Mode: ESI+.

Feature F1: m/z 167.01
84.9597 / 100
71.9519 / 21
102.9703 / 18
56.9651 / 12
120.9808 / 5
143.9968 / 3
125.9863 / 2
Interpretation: Likely inorganic or metal-containing ion. Eluted at 34.8 min.

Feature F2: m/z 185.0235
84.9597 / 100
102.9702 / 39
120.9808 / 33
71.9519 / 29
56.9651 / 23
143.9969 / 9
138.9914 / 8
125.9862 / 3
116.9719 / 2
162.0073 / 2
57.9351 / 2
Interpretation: Likely inorganic or metal-containing ion. Eluted at 35.1 min.

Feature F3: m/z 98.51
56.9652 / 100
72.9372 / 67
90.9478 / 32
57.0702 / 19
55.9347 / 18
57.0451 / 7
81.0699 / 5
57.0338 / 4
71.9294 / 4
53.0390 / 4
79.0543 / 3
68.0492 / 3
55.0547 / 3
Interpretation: Unknown. Eluted at 35.1 min.

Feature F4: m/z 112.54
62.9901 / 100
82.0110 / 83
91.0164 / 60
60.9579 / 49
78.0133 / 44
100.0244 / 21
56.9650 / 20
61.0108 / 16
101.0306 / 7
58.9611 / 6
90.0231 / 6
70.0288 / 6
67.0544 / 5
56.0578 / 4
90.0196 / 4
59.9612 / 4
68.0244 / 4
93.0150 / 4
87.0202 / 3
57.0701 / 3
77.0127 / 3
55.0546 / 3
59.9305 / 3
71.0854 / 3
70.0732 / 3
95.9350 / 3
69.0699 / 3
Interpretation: Not annotated. Eluted at 35.1 min.

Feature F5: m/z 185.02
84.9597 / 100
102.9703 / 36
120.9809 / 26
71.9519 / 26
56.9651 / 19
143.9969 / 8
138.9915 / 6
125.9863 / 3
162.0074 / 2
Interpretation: Likely inorganic or metal-containing ion. Eluted at 34.9 min.

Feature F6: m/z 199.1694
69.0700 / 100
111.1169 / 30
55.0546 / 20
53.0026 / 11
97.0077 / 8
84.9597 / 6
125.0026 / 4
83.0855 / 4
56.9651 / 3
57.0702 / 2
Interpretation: Fragments with one fitting formula: 111.1169 C8H15+, 69.0700 C5H9+, 55.0546 C4H7+. Eluted at 34.9 min.

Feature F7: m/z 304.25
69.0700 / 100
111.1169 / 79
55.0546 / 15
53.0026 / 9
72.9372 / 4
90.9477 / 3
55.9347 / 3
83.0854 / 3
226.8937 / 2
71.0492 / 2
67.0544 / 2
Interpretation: Fragments with one fitting formula: 111.1169 C8H15+, 69.0700 C5H9+, 55.0546 C4H7+. Eluted at 35.0 min.

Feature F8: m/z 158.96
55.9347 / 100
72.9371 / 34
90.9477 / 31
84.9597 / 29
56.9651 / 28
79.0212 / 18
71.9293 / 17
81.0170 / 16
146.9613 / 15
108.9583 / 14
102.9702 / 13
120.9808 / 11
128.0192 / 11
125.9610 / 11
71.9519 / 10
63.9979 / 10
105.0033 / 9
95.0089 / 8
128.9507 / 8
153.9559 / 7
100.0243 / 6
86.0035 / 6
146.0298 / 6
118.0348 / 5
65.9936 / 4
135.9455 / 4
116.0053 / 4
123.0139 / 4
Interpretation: Likely inorganic or metal-containing ion. Eluted at 35.1 min.

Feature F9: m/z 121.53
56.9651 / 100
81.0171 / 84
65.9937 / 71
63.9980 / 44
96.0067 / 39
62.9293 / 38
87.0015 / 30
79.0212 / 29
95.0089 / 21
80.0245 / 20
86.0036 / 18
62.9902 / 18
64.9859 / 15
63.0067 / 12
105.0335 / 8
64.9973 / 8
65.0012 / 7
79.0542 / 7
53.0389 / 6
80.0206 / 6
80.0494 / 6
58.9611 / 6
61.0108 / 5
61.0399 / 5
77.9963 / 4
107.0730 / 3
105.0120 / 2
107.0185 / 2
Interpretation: No annotation. Eluted at 35.0 min.

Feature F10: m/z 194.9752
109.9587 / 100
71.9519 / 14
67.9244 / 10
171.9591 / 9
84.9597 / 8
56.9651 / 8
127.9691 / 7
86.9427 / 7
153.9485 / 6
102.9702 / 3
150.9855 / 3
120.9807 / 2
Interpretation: Likely inorganic or metal-containing ion. Eluted at 34.8 min.

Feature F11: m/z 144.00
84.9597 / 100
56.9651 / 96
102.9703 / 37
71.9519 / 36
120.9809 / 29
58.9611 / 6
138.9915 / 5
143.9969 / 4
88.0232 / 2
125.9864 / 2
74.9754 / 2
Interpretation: Likely inorganic or metal-containing ion. Eluted at 34.9 min.

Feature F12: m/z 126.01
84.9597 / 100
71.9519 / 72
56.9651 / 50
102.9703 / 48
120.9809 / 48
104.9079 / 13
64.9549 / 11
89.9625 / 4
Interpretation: Likely inorganic or metal-containing ion. Eluted at 34.9 min.

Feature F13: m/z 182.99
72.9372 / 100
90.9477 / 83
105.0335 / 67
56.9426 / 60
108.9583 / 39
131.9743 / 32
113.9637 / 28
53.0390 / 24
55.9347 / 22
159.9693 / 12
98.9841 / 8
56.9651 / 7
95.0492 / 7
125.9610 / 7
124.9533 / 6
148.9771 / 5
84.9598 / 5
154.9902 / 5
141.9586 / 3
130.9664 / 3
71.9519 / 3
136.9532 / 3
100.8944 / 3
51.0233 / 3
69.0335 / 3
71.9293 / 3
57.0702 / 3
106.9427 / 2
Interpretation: Likely inorganic or metal-containing ion. Eluted at 35.2 min.

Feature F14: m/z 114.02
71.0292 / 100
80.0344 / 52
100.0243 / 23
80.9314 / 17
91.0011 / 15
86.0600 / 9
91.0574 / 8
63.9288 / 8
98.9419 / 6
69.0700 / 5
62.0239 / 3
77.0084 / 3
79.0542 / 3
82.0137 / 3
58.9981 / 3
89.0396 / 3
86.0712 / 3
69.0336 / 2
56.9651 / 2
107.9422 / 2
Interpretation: Not annotated. Eluted at 35.0 min.

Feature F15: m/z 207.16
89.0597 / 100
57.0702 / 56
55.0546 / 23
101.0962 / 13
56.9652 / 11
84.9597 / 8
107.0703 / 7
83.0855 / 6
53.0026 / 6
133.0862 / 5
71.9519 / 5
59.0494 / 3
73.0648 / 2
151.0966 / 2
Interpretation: Fragments with one fitting formula: 133.0862 C6H13O3+, 107.0703 C4H11O3+, 101.0962 C6H13O+, 89.0597 C4H9O2+, 57.0702 C4H9+. Possible markers: 89.0597 (polyethylene glycol unit). Eluted at 34.9 min.

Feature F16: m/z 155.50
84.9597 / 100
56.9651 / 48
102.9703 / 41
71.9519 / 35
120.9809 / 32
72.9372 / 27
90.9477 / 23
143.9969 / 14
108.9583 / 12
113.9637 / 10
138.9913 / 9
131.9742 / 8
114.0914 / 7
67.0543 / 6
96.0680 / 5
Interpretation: Likely inorganic or metal-containing ion. Eluted at 35.0 min.

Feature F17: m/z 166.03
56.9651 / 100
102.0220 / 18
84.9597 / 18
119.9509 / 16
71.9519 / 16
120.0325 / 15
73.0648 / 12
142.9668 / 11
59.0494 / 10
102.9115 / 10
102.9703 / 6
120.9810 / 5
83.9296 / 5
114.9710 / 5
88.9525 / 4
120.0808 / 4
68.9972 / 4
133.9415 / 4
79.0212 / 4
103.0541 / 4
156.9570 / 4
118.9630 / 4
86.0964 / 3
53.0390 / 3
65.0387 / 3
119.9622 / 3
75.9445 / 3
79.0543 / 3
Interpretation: Likely calcium adduct ion: CaC7H10O2+. Eluted at 35.0 min.

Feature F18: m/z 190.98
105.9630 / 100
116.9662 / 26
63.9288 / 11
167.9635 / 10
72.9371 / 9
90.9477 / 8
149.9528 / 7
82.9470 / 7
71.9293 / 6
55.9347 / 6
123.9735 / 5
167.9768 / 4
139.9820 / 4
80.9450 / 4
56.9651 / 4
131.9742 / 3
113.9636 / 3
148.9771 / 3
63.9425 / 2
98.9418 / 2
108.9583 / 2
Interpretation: Likely inorganic or metal-containing ion. Eluted at 35.1 min.

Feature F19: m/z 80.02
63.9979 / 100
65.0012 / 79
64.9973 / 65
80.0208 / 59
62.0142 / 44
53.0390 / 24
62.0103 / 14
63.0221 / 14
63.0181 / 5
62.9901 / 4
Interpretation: No confident match or formula. Eluted at 35.0 min.

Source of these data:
MS platform: Q Exactive
Study design: Reference metabolite standards were measured by pHILIC and HILIC LC-MS and MS/MS for metabolite identification. Standards were split into three mixtures to limit solubility, co-elution and isomer problems.
Material: metabolite standard mixture 3 (sugars, organic acids, phosphates, nucleotides)
Run type: standard
Method: MS/MS fragmentation, positive mode
Dataset: Glasgow Polyomics Metabolite Standards (mainly amino acid, sugar, nucleotide, and TCA cycle metabolism) measured with pHILIC and HILIC gradients
